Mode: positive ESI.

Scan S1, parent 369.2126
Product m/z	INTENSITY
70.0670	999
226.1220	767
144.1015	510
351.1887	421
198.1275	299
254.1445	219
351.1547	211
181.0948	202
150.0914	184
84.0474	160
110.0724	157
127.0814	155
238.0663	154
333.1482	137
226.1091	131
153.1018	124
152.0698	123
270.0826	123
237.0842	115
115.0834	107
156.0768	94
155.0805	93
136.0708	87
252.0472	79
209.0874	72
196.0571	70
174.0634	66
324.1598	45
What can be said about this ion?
Tentative composition C17H29N4O5+. Observed at 215 s.

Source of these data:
Source given for the study: vinegar
Instrument: Agilent 5977B,  TripleTOF5600
Sample: material: commercial vinegar
Data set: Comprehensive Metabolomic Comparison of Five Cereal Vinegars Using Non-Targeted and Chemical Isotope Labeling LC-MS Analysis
